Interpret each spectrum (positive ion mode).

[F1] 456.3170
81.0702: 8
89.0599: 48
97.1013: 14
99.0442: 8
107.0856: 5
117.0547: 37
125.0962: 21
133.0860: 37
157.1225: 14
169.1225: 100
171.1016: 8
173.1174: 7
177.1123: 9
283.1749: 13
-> C21H46NO9+; most likely C21H42O9 as [M+NH4]+. No structure assigned. Class: Fatty Acyls. A better scan would help confirm this. Retention 488 s.
Peaks: 81.0702 = C6H9+; 89.0599 = C4H9O2+; 97.1013 = C7H13+; 99.0442 = C5H7O2+; 107.0856 = C8H11+; 117.0547 = C5H9O3+; 125.0962 = C8H13O+; 133.0860 = C6H13O3+; 157.1225 = C9H17O2+; 169.1225 = C10H17O2+; 171.1016 = C9H15O3+; 173.1174 = C9H17O3+; 177.1123 = C8H17O4+; 283.1749 = C12H27O7+

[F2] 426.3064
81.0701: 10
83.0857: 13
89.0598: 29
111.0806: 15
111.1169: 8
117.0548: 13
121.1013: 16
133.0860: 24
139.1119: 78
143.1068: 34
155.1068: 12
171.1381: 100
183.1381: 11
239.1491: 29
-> C20H44NO8+; most likely C20H40O8 as [M+NH4]+. No structure assigned. Retention 492 s.
Peaks: 81.0701 = C6H9+; 83.0857 = C6H11+; 89.0598 = C4H9O2+; 111.0806 = C7H11O+; 111.1169 = C8H15+; 117.0548 = C5H9O3+; 121.1013 = C9H13+; 133.0860 = C6H13O3+; 139.1119 = C9H15O+; 143.1068 = C8H15O2+; 155.1068 = C9H15O2+; 171.1381 = C10H19O2+; 183.1381 = C11H19O2+; 239.1491 = C10H23O6+

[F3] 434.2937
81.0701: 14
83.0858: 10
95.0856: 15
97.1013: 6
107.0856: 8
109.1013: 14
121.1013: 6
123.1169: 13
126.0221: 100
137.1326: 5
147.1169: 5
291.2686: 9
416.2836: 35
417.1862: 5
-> Tentatively the lipid FA 20:1;O amide of taurine (C22H43NO5S, [M+H]+). Retention 493 s.
Peaks: 81.0701 = C6H9+; 83.0858 = C6H11+; 95.0856 = C7H11+; 97.1013 = C7H13+; 107.0856 = C8H11+; 109.1013 = C8H13+; 121.1013 = C9H13+; 123.1169 = C9H15+; 126.0221 = C2H8NO3S+; 137.1326 = C10H17+; 147.1169 = C11H15+; 291.2686 = C20H35O+; 416.2836 = C22H42NO4S+ (H2O lost)

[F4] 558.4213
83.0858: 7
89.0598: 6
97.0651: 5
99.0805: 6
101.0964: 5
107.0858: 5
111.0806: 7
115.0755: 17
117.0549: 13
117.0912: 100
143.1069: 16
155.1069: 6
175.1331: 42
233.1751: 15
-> Tentatively PPG (9), CC(O)COC(C)COC(C)COC(C)COC(C)COC(C)COC(C)COC(C)COC(C)CO (C27H56O10, [M+NH4]+). Class: Organooxygen compounds. Retention 497 s.
Peaks: 83.0858 = C6H11+; 89.0598 = C4H9O2+; 97.0651 = C6H9O+; 99.0805 = C6H11O+; 101.0964 = C6H13O+; 107.0858 = C8H11+; 111.0806 = C7H11O+; 115.0755 = C6H11O2+; 117.0549 = C5H9O3+; 117.0912 = C6H13O2+; 143.1069 = C8H15O2+; 155.1069 = C9H15O2+; 175.1331 = C9H19O3+; 233.1751 = C12H25O4+
Ranked candidates for C27H56O10 [M+NH4]+: PPG (9), CC(O)COC(C)COC(C)COC(C)COC(C)COC(C)COC(C)COC(C)COC(C)CO, p=0.62; something else, p=0.38

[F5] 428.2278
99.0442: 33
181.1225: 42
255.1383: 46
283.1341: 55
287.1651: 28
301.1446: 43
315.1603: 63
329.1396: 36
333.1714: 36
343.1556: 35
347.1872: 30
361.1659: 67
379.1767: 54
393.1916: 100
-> Losses from the precursor: H2O + NH3 to 393.1916. Small ions: 99.0442 C5H7O2+. Tentative formulas, best first: C21H34NO8+ 0.45. Retention 496 s.

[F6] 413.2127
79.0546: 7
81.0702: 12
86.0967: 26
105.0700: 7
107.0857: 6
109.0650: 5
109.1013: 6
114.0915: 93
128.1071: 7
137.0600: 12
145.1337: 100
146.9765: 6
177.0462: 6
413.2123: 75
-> Small ions: 145.1337 C7H17N2O+, 137.0600 C8H9O2+, 128.1071 C7H14NO+, 114.0915 C6H12NO+, 109.1013 C8H13+, 109.0650 C7H9O+, 107.0857 C8H11+, 105.0700 C8H9+, 86.0967 C5H12N+, 81.0702 C6H9+, 79.0546 C6H7+. Commonly read as 86.0967 (leucine or isoleucine immonium), though other structures fit. Tentative formulas, best first: C16H33N2O10+ 0.19. Retention 495 s.

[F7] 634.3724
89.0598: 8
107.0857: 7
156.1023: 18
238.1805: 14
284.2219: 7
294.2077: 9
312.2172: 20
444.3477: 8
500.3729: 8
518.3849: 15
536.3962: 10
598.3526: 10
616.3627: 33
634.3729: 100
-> Best ion formula, uncertain: C36H53NNaO7+. The call may need more than this one scan. Retention 498 s.
Peaks: 107.0857 = C8H11+; 156.1023 = C8H14NO2+; 238.1805 = C14H24NO2+; 284.2219 = C16H30NO3+; 294.2077 = C17H28NO3+; 312.2172 = C17H30NO4+; 444.3477 = C28H46NO3+; 616.3627 = C36H51NNaO6+ (H2O lost); 634.3729 = C36H53NNaO7+ (precursor)

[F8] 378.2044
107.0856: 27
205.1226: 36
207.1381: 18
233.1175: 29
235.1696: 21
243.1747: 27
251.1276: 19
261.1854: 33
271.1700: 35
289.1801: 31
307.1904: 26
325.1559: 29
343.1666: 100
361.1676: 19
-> Best ion formula, uncertain: C18H33ClNO5+. Retention 499 s.
Peaks: 107.0856 = C8H11+; 205.1226 = C13H17O2+; 207.1381 = C13H19O2+; 235.1696 = C15H23O2+; 243.1747 = C17H23O+; 261.1854 = C17H25O2+; 325.1559 = C18H26ClO3+ (2 H2O + NH3 lost); 343.1666 = C18H28ClO4+ (H2O + NH3 lost)

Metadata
Source given for the study: Ocean Environmental Samples
Mass spectrometer: Q Exactive
Method: Q Exactive
Project: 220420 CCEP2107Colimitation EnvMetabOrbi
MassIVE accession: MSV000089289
